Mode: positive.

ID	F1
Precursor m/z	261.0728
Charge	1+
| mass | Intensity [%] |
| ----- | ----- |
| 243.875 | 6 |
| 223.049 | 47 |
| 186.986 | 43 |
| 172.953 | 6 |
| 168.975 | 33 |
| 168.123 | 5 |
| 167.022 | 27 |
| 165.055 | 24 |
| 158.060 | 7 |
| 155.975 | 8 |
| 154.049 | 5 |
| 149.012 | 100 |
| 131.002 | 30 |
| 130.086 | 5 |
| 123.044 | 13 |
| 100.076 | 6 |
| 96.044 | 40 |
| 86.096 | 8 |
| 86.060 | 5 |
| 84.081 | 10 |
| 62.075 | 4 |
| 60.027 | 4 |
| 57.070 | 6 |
Low-mass fragments fit 130.086 C6H12NO2+, 123.044 C7H7O2+, 100.076 C5H10NO+, 96.044 C5H6NO+, 86.096 C5H12N+, 84.081 C5H10N+, 57.070 C4H9+. tR 2.3 min.

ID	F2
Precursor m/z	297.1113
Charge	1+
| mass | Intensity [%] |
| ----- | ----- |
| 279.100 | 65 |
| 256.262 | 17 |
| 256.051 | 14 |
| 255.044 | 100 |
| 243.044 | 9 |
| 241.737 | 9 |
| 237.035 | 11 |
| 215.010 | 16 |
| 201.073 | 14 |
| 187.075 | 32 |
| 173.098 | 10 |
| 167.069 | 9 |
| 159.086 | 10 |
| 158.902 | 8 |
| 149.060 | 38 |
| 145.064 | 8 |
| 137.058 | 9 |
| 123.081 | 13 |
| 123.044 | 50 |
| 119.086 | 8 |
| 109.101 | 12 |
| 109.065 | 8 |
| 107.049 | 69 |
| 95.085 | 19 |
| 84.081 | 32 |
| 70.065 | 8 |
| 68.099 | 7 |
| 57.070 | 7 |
Low-mass fragments fit 123.081 C8H11O+, 123.044 C7H7O2+, 119.086 C9H11+, 109.101 C8H13+, 109.065 C7H9O+, 107.049 C7H7O+, 95.085 C7H11+, 84.081 C5H10N+, 70.065 C4H8N+, 57.070 C4H9+. tR 3.2 min.

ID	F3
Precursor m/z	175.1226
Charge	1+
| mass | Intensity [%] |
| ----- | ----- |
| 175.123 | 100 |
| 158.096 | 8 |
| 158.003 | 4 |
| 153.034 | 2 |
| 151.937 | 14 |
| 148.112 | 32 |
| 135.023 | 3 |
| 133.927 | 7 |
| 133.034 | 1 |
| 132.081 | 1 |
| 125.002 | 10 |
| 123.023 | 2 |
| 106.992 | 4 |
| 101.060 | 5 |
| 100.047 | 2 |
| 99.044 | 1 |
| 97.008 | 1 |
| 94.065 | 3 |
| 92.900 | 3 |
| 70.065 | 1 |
The ion is C11H15N2+. Possibly formed in the source. tR 2.5 min.

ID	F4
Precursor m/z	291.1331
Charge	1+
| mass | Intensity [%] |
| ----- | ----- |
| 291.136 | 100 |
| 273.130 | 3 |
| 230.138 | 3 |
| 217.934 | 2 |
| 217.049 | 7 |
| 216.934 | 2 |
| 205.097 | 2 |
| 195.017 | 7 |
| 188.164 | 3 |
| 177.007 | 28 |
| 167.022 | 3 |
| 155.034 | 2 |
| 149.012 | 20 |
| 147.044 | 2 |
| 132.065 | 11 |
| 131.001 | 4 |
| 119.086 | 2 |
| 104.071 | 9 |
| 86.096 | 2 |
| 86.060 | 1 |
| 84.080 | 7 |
Low-mass fragments fit 155.034 C7H7O4+, 132.065 C5H10NO3+, 104.071 C4H10NO2+, 86.096 C5H12N+, 86.060 C4H8NO+, 84.080 C5H10N+. tR 2.7 min.

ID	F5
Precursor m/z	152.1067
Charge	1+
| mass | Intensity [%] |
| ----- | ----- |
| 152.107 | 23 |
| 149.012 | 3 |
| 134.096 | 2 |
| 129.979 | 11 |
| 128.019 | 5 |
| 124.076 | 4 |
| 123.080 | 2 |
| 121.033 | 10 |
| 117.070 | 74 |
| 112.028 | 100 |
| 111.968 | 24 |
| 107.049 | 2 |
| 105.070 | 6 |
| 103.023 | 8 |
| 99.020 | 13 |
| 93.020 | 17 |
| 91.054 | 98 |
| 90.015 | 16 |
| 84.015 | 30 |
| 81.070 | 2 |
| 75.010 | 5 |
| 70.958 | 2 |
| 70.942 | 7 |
The ion is C9H14NO+. tR 2.5 min.

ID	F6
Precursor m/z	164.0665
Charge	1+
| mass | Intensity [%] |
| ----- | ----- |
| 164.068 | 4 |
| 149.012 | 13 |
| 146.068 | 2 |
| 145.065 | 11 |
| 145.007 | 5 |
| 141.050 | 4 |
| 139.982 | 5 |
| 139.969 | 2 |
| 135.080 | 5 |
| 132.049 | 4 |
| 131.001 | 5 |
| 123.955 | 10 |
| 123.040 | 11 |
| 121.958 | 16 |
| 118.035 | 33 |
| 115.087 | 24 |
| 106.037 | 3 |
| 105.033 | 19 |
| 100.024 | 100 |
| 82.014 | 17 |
Unassigned. tR 2.8 min.

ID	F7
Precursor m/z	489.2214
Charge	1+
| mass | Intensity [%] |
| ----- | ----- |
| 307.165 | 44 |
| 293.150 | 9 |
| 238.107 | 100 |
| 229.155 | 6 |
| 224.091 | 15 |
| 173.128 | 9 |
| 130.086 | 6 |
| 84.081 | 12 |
Ranked ion formulas (unconfirmed): C25H33N2O8+, score 0.79. Under C25H33N2O8+: peaks explained: 307.165 C16H23N2O4+, 293.150 C15H21N2O4+, 238.107 C12H16NO4+, 229.155 C11H21N2O3+, 224.091 C11H14NO4+, 173.128 C8H17N2O2+, 130.086 C6H12NO2+, 84.081 C5H10N+. tR 3.1 min.

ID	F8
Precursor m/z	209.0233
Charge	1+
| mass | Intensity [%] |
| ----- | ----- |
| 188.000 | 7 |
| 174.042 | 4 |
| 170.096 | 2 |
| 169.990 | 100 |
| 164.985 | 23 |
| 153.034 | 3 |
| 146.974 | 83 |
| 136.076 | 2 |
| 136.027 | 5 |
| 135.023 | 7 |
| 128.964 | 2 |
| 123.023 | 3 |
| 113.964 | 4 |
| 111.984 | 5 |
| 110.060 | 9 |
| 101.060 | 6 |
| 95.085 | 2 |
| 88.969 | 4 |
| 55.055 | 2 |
No annotation. tR 2.2 min.

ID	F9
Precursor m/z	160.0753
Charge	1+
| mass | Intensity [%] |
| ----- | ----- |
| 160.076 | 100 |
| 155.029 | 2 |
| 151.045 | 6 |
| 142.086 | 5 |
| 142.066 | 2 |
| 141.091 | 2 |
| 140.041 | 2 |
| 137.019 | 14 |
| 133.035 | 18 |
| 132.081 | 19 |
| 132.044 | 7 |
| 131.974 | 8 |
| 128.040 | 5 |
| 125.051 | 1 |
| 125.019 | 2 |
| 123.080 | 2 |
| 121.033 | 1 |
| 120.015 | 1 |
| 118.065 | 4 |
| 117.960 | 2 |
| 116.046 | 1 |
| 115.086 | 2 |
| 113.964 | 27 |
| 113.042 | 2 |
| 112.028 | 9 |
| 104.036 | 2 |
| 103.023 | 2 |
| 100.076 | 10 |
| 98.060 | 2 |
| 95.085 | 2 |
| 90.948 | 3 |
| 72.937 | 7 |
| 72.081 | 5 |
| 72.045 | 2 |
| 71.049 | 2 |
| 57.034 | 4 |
Ion formula probably C10H10NO+. A better scan would help confirm this. tR 2.4 min.

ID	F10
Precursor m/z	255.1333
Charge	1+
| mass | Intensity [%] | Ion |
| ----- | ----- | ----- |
| 237.123 | 2 |  |
| 219.113 | 5 | C12H15N2O2+ (loss of 2 H2O) |
| 208.133 | 2 |  |
| 192.102 | 2 |  |
| 176.107 | 7 | C11H14NO+ (loss of CH5NO3) |
| 175.123 | 100 | C11H15N2+ (loss of CH4O4) |
| 163.123 | 3 |  |
| 158.096 | 14 | C11H12N+ (loss of CH7NO4) |
| 148.112 | 83 | C10H14N+ (loss of C2H5NO4) |
| 146.096 | 2 |  |
| 140.034 | 2 |  |
| 134.096 | 5 | C9H12N+ (loss of C3H7NO4) |
| 94.065 | 8 | C6H8N+ (loss of C6H11NO4) |
| 84.081 | 8 | C5H10N+ (loss of C7H9NO4) |
| 82.065 | 3 |  |
[M+H]+ of C12H18N2O4, probably pyrraline, NC(CCCCn1c(C=O)ccc1CO)C(=O)O. Likely class: Carboxylic acids and derivatives. Estimated probability 0.70. tR 2.5 min.
Chance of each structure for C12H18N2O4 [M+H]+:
- pyrraline, NC(CCCCn1c(C=O)ccc1CO)C(=O)O: 70%
- NC(CCCCc1cc(CO)[nH]c1C=O)C(=O)O: 4%
- other: 26%

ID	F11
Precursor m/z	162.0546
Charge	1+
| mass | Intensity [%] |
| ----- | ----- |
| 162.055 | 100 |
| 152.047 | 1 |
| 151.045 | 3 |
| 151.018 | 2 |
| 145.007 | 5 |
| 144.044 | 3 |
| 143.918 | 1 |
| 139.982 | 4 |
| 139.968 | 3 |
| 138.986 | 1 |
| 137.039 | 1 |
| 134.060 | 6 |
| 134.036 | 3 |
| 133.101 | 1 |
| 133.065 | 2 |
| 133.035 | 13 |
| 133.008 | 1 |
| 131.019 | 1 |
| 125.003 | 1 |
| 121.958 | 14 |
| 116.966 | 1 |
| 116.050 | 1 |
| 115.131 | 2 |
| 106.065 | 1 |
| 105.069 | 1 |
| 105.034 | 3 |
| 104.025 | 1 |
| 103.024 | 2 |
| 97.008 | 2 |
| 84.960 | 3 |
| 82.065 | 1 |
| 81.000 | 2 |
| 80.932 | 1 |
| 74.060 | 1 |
Mass differences fit H2O to 144.044, CO to 134.060. Low-mass fragments fit 116.050 C8H6N+, 82.065 C5H8N+. tR 2.2 min.

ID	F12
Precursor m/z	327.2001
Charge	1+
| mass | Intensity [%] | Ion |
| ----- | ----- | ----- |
| 309.180 | 2 |  |
| 282.028 | 10 |  |
| 264.018 | 6 |  |
| 263.071 | 2 |  |
| 233.035 | 5 |  |
| 230.139 | 2 |  |
| 210.112 | 6 |  |
| 192.101 | 5 |  |
| 177.112 | 5 | C8H17O4+ (loss of C6H14O4) |
| 153.070 | 2 |  |
| 133.086 | 45 | C6H13O3+ (loss of C8H18O5) |
| 123.044 | 7 | C7H7O2+ |
| 98.984 | 4 |  |
| 89.060 | 100 | C4H9O2+ |
| 84.081 | 5 |  |
| 70.065 | 2 |  |
[M+H]+ of C14H30O8: heptaethylene glycol, OCCOCCOCCOCCOCCOCCOCCO. A better scan would help confirm this. Estimated probability 0.92. tR 2.9 min.
Chance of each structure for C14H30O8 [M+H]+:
- heptaethylene glycol, OCCOCCOCCOCCOCCOCCOCCO: 92%
- other: 8%

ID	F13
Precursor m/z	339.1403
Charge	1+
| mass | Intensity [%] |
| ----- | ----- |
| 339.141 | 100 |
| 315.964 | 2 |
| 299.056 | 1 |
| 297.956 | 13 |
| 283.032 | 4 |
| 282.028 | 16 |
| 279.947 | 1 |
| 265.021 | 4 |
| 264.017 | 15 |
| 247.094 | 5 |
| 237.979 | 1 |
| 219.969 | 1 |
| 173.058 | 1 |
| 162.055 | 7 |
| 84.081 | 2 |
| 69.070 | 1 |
Low-mass fragments fit 84.081 C5H10N+, 69.070 C5H9+. tR 2.9 min.

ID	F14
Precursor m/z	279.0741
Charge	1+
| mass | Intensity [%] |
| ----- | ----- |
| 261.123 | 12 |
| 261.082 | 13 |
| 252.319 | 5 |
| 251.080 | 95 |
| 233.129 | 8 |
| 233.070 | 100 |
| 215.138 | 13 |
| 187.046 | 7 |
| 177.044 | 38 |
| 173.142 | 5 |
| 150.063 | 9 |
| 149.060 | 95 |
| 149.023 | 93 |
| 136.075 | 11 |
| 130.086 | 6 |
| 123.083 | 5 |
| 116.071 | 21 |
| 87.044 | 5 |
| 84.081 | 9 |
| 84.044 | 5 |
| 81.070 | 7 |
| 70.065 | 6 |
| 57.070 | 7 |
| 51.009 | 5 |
Mass differences fit CO to 251.080, CH2O2 to 233.070. Low-mass fragments fit 136.075 C8H10NO+, 116.071 C5H10NO2+, 87.044 C4H7O2+, 84.081 C5H10N+, 81.070 C6H9+, 70.065 C4H8N+, 57.070 C4H9+. tR 2.4 min.

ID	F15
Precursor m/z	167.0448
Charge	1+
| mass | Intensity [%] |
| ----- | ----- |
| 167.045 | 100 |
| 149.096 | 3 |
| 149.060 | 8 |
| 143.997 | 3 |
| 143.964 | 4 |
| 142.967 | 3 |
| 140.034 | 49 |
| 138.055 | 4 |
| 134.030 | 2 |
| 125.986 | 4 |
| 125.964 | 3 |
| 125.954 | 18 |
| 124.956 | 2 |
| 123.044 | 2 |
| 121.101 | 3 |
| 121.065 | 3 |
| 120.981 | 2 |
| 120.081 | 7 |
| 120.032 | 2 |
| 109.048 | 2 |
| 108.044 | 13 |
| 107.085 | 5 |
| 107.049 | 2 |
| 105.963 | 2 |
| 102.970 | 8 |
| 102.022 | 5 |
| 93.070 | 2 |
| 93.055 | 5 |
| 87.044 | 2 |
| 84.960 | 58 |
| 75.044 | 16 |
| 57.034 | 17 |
The ion is C7H7N2O3+. A better scan would help confirm this. tR 2.5 min.

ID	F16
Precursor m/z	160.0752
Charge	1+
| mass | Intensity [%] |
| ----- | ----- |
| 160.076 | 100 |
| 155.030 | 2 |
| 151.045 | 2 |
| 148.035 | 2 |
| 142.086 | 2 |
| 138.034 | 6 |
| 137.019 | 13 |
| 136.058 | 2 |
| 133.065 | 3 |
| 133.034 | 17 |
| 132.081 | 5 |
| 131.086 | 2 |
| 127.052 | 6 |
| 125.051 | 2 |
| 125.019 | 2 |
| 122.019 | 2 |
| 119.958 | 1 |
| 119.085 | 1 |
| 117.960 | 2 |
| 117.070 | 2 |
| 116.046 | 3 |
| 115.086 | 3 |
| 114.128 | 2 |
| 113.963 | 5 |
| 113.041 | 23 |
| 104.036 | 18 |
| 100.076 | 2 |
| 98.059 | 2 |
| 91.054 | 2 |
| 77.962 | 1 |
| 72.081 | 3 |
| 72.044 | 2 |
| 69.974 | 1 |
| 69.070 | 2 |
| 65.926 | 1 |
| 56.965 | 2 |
Ion formula probably C10H10NO+. A better scan would help confirm this. tR 3.0 min.

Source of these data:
Species: Elephas maximus
Instrument: Q Exactive
Preparation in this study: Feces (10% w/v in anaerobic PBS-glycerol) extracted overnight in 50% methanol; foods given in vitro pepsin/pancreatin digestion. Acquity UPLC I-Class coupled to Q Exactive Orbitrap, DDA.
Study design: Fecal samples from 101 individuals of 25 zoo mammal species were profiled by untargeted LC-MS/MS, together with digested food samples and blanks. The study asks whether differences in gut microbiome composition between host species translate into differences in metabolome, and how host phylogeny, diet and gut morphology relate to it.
Method: LC-MS/MS, Q Exactive, DDA
Material: feces
Extract: 50% methanol
Study: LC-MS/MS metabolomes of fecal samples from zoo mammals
